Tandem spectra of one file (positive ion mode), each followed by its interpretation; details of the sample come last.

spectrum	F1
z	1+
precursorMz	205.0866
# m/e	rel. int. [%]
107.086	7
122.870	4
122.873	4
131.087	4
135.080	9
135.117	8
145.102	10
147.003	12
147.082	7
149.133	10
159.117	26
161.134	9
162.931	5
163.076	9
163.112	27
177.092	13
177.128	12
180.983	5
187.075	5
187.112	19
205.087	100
Tentative composition C12H13O3+. This scan alone may not settle the call. Retention 12.2 min.

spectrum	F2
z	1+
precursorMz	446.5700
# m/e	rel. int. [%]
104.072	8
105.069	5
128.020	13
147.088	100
Likely siloxane background ion. This scan alone may not settle the call. Retention 11.7 min.

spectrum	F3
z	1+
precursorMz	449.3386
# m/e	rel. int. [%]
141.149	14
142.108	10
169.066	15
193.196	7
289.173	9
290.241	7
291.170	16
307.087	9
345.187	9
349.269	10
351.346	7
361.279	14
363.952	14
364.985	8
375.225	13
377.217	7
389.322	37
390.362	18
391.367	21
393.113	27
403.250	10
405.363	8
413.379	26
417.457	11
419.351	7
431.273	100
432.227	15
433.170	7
Tentative composition C26H45N2O4+. This scan alone may not settle the call. Retention 12.0 min.

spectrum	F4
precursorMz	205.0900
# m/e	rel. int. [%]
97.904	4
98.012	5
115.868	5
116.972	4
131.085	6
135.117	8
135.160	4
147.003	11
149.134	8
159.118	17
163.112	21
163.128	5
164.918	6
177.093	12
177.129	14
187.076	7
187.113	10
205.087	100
No confident formula. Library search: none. Retention 12.7 min.

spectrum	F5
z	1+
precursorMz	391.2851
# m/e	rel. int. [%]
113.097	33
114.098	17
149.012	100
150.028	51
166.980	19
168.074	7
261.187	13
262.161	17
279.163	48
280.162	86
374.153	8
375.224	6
Tentative composition C24H39O4+. Much of the strong signal is not assigned to this ion. Retention 11.9 min.

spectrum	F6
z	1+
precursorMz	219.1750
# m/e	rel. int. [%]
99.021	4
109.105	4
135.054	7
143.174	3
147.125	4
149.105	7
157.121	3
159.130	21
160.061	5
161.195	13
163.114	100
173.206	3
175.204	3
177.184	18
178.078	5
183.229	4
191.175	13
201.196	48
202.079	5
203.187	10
Tentative composition C15H23O+. This scan alone may not settle the call. Retention 12.5 min.

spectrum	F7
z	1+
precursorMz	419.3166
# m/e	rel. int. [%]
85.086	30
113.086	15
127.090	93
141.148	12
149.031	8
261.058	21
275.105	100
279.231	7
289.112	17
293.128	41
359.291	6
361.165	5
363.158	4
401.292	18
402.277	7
The ion is C26H43O4+. This scan alone may not settle the call. Much of the strong signal is not assigned to this ion. Retention 13.0 min.

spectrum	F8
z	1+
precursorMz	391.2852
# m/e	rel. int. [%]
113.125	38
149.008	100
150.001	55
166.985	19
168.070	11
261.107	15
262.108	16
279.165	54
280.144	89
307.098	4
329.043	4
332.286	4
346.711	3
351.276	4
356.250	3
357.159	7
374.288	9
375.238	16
Tentative composition C24H39O4+. This scan alone may not settle the call. Much of the strong signal is not assigned to this ion. Retention 12.3 min.

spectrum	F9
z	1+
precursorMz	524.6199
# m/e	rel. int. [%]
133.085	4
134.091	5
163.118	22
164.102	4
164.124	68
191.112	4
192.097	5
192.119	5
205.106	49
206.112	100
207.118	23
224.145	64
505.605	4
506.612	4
Likely inorganic or metal-containing ion. This scan alone may not settle the call. Retention 11.8 min.

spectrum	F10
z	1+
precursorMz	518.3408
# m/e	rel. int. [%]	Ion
95.913	4
238.205	4
285.216	4
333.125	11	C18H22O4P+
359.691	5
389.190	100	C22H30O4P+
403.494	4
445.252	67	C26H38O4P+
501.314	39	C30H46O4P+
Tentative composition C30H49NO4P+. Another ion of the same compound would help confirm this. Retention 11.3 min.

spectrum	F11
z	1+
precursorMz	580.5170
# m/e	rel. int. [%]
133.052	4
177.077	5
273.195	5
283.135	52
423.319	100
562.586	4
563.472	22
Tentative composition C32H70NO7+. This scan alone may not settle the call. Retention 13.2 min.

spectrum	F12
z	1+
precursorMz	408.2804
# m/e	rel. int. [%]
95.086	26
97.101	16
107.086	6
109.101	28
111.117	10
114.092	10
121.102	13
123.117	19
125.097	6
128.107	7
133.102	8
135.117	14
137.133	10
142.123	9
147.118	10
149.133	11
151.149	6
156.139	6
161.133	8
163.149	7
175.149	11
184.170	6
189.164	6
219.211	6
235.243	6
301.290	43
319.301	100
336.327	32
Low-mass fragments fit 163.149 C12H19+, 161.133 C12H17+, 151.149 C11H19+, 149.133 C11H17+, 147.118 C11H15+, 137.133 C10H17+, 135.117 C10H15+, 133.102 C10H13+, 123.117 C9H15+, 121.102 C9H13+, 111.117 C8H15+, 109.101 C8H13+, 107.086 C8H11+, 97.101 C7H13+, 95.086 C7H11+. No confident formula. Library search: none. Retention 12.8 min.

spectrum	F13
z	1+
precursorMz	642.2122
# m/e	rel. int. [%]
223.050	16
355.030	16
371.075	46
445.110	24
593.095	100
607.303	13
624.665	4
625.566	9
Likely siloxane background ion. This scan alone may not settle the call. Retention 13.0 min.

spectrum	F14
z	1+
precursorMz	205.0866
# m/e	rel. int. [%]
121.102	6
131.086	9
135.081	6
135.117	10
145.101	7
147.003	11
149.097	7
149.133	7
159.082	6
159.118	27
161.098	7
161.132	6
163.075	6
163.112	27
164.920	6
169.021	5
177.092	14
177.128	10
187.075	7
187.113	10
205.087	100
Tentative composition C12H13O3+. This scan alone may not settle the call. Retention 12.8 min.

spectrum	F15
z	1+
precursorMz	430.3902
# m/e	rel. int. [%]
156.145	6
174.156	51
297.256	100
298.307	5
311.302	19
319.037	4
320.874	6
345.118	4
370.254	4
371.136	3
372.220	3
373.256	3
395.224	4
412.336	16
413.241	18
The ion is C25H52NO4+. This scan alone may not settle the call. Retention 12.4 min.

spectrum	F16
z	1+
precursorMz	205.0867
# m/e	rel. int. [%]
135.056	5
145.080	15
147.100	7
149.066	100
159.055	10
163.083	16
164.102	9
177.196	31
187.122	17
Tentative composition C12H13O3+. This scan alone may not settle the call. Much of the strong signal is not assigned to this ion. Retention 13.3 min.

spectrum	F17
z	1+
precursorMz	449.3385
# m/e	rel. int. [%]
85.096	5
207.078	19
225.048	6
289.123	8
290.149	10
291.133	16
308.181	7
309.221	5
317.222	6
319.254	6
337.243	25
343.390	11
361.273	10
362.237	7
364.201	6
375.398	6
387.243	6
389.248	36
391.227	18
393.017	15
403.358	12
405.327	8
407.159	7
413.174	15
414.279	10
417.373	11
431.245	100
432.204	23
Tentative composition C26H45N2O4+. This scan alone may not settle the call. Retention 11.4 min.

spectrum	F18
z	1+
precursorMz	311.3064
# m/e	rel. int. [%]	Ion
268.302	100	C18H38N+
294.279	27	C19H36NO+
Tentative composition C19H39N2O+. This scan alone may not settle the call. Retention 11.9 min.

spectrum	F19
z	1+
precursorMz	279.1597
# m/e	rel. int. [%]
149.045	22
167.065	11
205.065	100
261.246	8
The ion is C16H23O4+. This scan alone may not settle the call. Much of the strong signal is not assigned to this ion. Retention 12.1 min.

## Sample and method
Source: Homo sapiens
Instrument: LTQ Velos ETD
Method: LC-MS/MS lipidomics, positive mode
Material: cerebrospinal fluid
Clinical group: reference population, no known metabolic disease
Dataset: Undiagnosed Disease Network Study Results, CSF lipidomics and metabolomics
